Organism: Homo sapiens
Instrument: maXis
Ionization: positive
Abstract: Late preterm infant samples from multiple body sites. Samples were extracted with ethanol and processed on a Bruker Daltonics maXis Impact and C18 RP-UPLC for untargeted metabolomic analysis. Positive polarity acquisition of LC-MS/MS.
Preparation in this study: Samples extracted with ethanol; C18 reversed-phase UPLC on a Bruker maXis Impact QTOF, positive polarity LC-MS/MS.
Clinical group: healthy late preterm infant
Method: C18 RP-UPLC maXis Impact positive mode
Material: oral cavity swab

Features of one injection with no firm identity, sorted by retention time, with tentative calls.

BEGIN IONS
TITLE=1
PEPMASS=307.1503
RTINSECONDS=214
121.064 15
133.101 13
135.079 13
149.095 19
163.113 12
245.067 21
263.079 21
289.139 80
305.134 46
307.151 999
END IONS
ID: Likely formula C15H24O5 ([M+Na]+, ion C15H24NaO5+). This scan alone may not settle the call. Confidence 0.84.
Fragment ions: m/z 121.064 C8H9O+ | m/z 133.101 C10H13+ | m/z 149.095 C10H13O+ | m/z 289.139 C15H22NaO4+ loss of H2O | m/z 307.151 precursor

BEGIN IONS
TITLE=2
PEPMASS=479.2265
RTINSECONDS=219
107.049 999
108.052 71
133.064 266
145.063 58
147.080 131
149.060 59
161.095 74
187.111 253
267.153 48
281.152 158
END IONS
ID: Likely formula C25H34O9 ([M+H]+, ion C25H35O9+). Confidence 0.99.
Structure candidates for C25H34O9 [M+H]+, most likely first: OCC1OC(OC(CCc2ccc(O)cc2)CC(O)CCc2ccc(O)cc2)C(O)C(O)C1O 23% | not listed 77%
Fragment ions: m/z 107.049 C7H7O+ | m/z 133.064 C9H9O+ | m/z 145.063 C10H9O+ | m/z 147.080 C10H11O+ | m/z 149.060 C9H9O2+ | m/z 161.095 C11H13O+ | m/z 187.111 C13H15O+ | m/z 281.152 C19H21O2+

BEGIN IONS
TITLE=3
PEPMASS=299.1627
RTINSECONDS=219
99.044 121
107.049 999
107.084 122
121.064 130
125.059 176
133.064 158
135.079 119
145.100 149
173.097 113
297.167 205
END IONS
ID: Ion formula probably C19H23O3+. Confidence 0.75.
Fragment ions: m/z 99.044 C5H7O2+ | m/z 107.049 C7H7O+ | m/z 107.084 C8H11+ | m/z 121.064 C8H9O+ | m/z 125.059 C7H9O2+ | m/z 133.064 C9H9O+ | m/z 135.079 C9H11O+ | m/z 145.100 C11H13+ | m/z 173.097 C12H13O+

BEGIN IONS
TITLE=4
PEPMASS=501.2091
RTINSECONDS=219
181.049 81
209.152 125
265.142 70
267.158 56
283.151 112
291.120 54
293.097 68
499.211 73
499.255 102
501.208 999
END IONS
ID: Likely formula C25H34O9 ([M+Na]+, ion C25H34NaO9+). This scan alone may not settle the call. Confidence 0.81.
Structure candidates for C25H34O9 [M+Na]+, most likely first: OCC1OC(OC(CCc2ccc(O)cc2)CC(O)CCc2ccc(O)cc2)C(O)C(O)C1O 37% | not listed 63%
Fragment ions: m/z 181.049 C9H9O4+ | m/z 293.097 C13H18NaO6+ | m/z 501.208 precursor

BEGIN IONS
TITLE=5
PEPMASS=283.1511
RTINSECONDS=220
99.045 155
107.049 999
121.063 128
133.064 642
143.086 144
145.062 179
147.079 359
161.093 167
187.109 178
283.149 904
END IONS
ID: Ion formula probably C15H23O5+. This scan alone may not settle the call. Confidence 0.71.
Fragment ions: m/z 99.045 C5H7O2+ | m/z 107.049 C7H7O+ | m/z 121.063 C8H9O+ | m/z 133.064 C9H9O+ | m/z 143.086 C11H11+ | m/z 145.062 C10H9O+ | m/z 147.079 C10H11O+ | m/z 187.109 C13H15O+ loss of C2H8O4 | m/z 283.149 precursor

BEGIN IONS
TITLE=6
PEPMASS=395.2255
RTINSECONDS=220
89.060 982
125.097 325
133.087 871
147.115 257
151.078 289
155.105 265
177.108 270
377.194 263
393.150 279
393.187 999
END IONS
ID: By mass alone: 125.097 C8H13O+, 89.060 C4H9O2+. Often a marker: 89.060 (polyethylene glycol unit); isomers are possible. No confident formula. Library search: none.

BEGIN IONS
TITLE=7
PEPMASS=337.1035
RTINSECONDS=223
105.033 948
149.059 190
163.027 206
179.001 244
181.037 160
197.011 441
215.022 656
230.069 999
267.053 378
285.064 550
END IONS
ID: Likely Diethylene glycol dibenzoate, O=C(OCCOCCOC(=O)c1ccccc1)c1ccccc1 (C18H18O5, [M+Na]+). Some main peaks are unassigned, so the spectrum may be mixed.

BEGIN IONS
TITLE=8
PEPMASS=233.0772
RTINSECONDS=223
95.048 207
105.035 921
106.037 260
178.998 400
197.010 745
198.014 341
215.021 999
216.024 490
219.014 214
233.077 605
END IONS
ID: Composition C11H14NaO4+; not identified further. This ion alone may not settle the call. Some main peaks are unassigned, so the spectrum may be mixed.

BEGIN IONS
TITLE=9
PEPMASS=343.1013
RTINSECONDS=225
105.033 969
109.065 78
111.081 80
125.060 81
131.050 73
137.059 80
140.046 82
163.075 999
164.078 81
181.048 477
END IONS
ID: Tentatively COc1cc(C(=O)OCC2OC(O)C(O)C(O)C2O)cc(OC)c1O or a related isomer (C15H20O10, [M+H-H2O]+). This scan alone may not settle the call. Confidence 0.50.
Structure candidates for C15H20O10 [M+H-H2O]+, most likely first: COc1cc(C(=O)OCC2OC(O)C(O)C(O)C2O)cc(OC)c1O 24% | Benzoic acid + 1O, 2MeO, O-Hex, COc1cc(C(=O)OC2OC(CO)C(O)C(O)C2O)cc(OC)c1O 7% | COc1cc(C(=O)OC2C(O)OC(CO)C(O)C2O)cc(OC)c1O 4% | COc1cc(C(=O)OC2C(O)C(O)OC(CO)C2O)cc(OC)c1O (in silico) 3% | not listed 62%
Fragment ions: m/z 105.033 C7H5O+ | m/z 109.065 C7H9O+ | m/z 111.081 C7H11O+ | m/z 125.060 C7H9O2+ | m/z 131.050 C9H7O+ | m/z 137.059 C8H9O2+ | m/z 163.075 C10H11O2+ | m/z 181.048 C9H9O4+

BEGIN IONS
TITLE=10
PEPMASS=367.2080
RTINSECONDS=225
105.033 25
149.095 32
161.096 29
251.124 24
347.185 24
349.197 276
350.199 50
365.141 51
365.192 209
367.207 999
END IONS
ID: Ion formula probably C18H32NaO6+. This scan alone may not settle the call. Confidence 0.73.
Fragment ions: m/z 105.033 C7H5O+ | m/z 149.095 C10H13O+ | m/z 161.096 C11H13O+ | m/z 251.124 C12H20NaO4+ | m/z 349.197 C18H30NaO5+ loss of H2O | m/z 367.207 precursor

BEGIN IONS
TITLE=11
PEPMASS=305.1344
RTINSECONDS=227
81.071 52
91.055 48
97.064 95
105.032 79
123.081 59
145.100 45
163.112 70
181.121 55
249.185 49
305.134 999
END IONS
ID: Ion formula probably C15H22NaO5+. This scan alone may not settle the call. Confidence 0.74.
Fragment ions: m/z 81.071 C6H9+ | m/z 91.055 C7H7+ | m/z 97.064 C6H9O+ | m/z 123.081 C8H11O+ | m/z 163.112 C11H15O+ | m/z 305.134 precursor

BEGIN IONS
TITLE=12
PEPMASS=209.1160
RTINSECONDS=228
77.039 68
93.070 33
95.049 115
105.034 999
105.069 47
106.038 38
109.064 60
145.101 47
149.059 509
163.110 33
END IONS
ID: Likely formula C12H16O3 ([M+H]+, ion C12H17O3+). Class: Benzene and substituted derivatives. This scan alone may not settle the call. Confidence 0.86.
Structure candidates for C12H16O3 [M+H]+, most likely first: 2-propoxyethyl benzoate, CCCOCCOC(=O)c1ccccc1 27% | 2-propan-2-yloxyethyl benzoate, CC(C)OCCOC(=O)c1ccccc1 7% | not listed 66%
Fragment ions: m/z 77.039 C6H5+ | m/z 95.049 C6H7O+ | m/z 105.034 C7H5O+ | m/z 105.069 C8H9+ | m/z 109.064 C7H9O+ | m/z 145.101 C11H13+ loss of CH2O2 + H2O | m/z 149.059 C9H9O2+ loss of C3H8O

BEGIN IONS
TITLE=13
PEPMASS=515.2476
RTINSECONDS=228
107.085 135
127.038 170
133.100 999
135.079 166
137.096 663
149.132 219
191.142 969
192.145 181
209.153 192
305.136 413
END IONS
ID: Likely formula C25H38O11 ([M+H]+, ion C25H39O11+). Confidence 0.84.
Fragment ions: m/z 107.085 C8H11+ | m/z 127.038 C6H7O3+ | m/z 133.100 C10H13+ | m/z 135.079 C9H11O+ | m/z 137.096 C9H13O+ | m/z 149.132 C11H17+ | m/z 191.142 C13H19O+ | m/z 209.153 C13H21O2+ | m/z 305.136 C17H21O5+

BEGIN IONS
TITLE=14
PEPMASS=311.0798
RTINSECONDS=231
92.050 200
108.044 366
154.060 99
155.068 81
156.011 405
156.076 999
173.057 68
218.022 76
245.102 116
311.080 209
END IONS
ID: Likely Sulfadimethoxine, COc1cc(NS(=O)(=O)c2ccc(N)cc2)nc(OC)n1 (C12H14N4O4S, [M+H]+). Class: Benzene and substituted derivatives. Confidence 0.79.
Structure candidates for C12H14N4O4S [M+H]+, most likely first: Sulfadimethoxine, COc1cc(NS(=O)(=O)c2ccc(N)cc2)nc(OC)n1 79% | sulphamoprine, COc1cc(OC)nc(NS(=O)(=O)c2ccc(N)cc2)n1 9% | Sulfadoxine, COc1ncnc(NS(=O)(=O)c2ccc(N)cc2)c1OC 5% | not listed 7%
Fragment ions: m/z 92.050 C6H6N+ (piece *c1ccc(N)cc1) | m/z 108.044 C6H6NO+ | m/z 154.060 C6H8N3O2+ (piece *Nc1cc(OC)nc(OC)n1) | m/z 156.011 C6H6NO2S+ (piece *S(=O)(=O)c1ccc(N)cc1) | m/z 156.076 C6H10N3O2+ (piece *Nc1cc(OC)nc(OC)n1) | m/z 218.022 C6H8N3O4S+ (piece *S(=O)(=O)Nc1cc(OC)nc(OC)n1) | m/z 245.102 C12H13N4O2+ loss of H2O2S | m/z 311.080 precursor

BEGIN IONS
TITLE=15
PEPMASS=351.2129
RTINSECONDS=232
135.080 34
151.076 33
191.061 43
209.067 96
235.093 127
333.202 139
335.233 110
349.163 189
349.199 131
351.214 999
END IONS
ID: Ion formula probably C18H32NaO5+. This scan alone may not settle the call.

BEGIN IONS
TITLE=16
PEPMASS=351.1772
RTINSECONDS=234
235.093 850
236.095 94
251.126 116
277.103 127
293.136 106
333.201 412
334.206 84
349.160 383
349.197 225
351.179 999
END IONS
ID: Ion formula probably C17H28NaO6+.

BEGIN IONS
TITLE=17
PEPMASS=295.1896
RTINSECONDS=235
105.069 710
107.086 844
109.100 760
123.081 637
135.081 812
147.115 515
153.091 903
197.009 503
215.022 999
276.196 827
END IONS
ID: Likely formula C17H26O4 ([M+H]+, ion C17H27O4+). This scan alone may not settle the call. Confidence 0.83.
Fragment ions: m/z 105.069 C8H9+ | m/z 107.086 C8H11+ | m/z 109.100 C8H13+ | m/z 123.081 C8H11O+ | m/z 135.081 C9H11O+ | m/z 147.115 C11H15+ | m/z 153.091 C9H13O2+

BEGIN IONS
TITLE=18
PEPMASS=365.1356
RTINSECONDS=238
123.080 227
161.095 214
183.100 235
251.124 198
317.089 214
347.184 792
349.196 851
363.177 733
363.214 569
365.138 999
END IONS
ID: Ion formula probably C20H22NaO5+. This scan alone may not settle the call.

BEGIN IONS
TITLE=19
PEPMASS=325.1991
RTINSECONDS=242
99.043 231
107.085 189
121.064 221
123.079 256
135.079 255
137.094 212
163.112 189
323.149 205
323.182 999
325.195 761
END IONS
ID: Formula candidates: C18H29O5+ 0.28. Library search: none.

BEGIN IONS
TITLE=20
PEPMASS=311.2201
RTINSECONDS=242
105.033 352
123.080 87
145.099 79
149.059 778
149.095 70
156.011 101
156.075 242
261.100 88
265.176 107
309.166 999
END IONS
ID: Ion formula probably C18H31O4+.

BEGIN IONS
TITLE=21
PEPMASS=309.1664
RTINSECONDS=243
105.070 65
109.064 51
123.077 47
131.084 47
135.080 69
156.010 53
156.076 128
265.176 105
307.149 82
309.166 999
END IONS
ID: Ion formula probably C17H25O5+. This scan alone may not settle the call. Confidence 0.63.
Fragment ions: m/z 105.070 C8H9+ | m/z 109.064 C7H9O+ | m/z 131.084 C10H11+ | m/z 135.080 C9H11O+ | m/z 265.176 C16H25O3+ loss of CO2 | m/z 309.166 precursor

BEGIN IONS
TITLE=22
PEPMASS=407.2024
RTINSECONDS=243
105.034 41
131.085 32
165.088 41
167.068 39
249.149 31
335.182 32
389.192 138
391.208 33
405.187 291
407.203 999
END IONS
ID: Ion formula probably C22H31O7+. This scan alone may not settle the call.

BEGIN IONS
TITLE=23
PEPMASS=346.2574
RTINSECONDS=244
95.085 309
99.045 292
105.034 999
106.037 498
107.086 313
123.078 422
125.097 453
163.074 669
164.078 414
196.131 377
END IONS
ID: Likely formula C18H35NO5 ([M+H]+, ion C18H36NO5+). This scan alone may not settle the call. Confidence 0.73.
Fragment ions: m/z 95.085 C7H11+ | m/z 99.045 C5H7O2+ | m/z 105.034 C7H5O+ | m/z 107.086 C8H11+ | m/z 123.078 C8H11O+ | m/z 125.097 C8H13O+ | m/z 163.074 C10H11O2+

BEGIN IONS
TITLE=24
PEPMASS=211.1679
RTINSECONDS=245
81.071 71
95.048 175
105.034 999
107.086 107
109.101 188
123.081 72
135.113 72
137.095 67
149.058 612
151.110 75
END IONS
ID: Composition C13H23O2+; not identified further. This scan alone may not settle the call.

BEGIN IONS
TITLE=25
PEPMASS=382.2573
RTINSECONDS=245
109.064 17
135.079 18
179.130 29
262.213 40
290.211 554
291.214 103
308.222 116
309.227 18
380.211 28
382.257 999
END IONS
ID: Likely formula C21H35NO5 ([M+H]+, ion C21H36NO5+). Confidence 0.85.
Fragment ions: m/z 262.213 C17H28NO+ | m/z 290.211 C18H28NO2+ loss of C3H8O3 | m/z 308.222 C18H30NO3+ loss of C3H6O2 | m/z 382.257 precursor

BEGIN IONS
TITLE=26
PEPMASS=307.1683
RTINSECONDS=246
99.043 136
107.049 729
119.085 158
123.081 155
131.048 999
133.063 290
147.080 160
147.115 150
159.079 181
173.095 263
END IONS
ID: Ion formula probably C21H23O2+. Possibly formed in the source. Confidence 0.55.
Fragment ions: m/z 99.043 C5H7O2+ | m/z 107.049 C7H7O+ | m/z 119.085 C9H11+ | m/z 123.081 C8H11O+ | m/z 131.048 C9H7O+ | m/z 133.063 C9H9O+ | m/z 147.080 C10H11O+ | m/z 147.115 C11H15+ | m/z 159.079 C11H11O+ | m/z 173.095 C12H13O+

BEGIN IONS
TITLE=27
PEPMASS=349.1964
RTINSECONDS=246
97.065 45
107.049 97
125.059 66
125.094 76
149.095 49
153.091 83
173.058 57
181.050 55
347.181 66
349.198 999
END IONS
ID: Ion formula probably C15H29N2O7+. This spectrum alone may not be enough to confirm it. Confidence 0.58.
Fragment ions: m/z 97.065 C6H9O+ | m/z 107.049 C7H7O+ | m/z 125.059 C7H9O2+ | m/z 125.094 C8H13O+ | m/z 149.095 C10H13O+ | m/z 153.091 C9H13O2+ | m/z 173.058 C11H9O2+ | m/z 181.050 C9H9O4+ | m/z 349.198 precursor

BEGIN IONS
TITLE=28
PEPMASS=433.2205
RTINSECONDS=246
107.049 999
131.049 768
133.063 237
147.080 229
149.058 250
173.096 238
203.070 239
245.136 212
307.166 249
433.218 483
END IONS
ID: Likely formula C24H32O7 ([M+H]+, ion C24H33O7+). Confidence 0.82.
Fragment ions: m/z 107.049 C7H7O+ | m/z 131.049 C9H7O+ | m/z 133.063 C9H9O+ | m/z 147.080 C10H11O+ | m/z 149.058 C9H9O2+ | m/z 173.096 C12H13O+ | m/z 203.070 C12H11O3+ | m/z 245.136 C12H21O5+ | m/z 307.166 C21H23O2+ | m/z 433.218 precursor

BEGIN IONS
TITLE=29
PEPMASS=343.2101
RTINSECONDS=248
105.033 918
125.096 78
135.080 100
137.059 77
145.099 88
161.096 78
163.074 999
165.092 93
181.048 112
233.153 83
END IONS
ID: Formula candidates: C18H31O6+ 0.38. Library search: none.

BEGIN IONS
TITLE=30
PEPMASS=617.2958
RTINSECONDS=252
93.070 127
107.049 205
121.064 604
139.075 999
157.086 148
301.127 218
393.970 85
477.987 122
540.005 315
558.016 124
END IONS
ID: Ion formula probably C33H45O11+. Confidence 0.78.
Fragment ions: m/z 93.070 C7H9+ | m/z 107.049 C7H7O+ | m/z 121.064 C8H9O+ | m/z 139.075 C8H11O2+ | m/z 157.086 C8H13O3+ | m/z 301.127 C14H21O7+
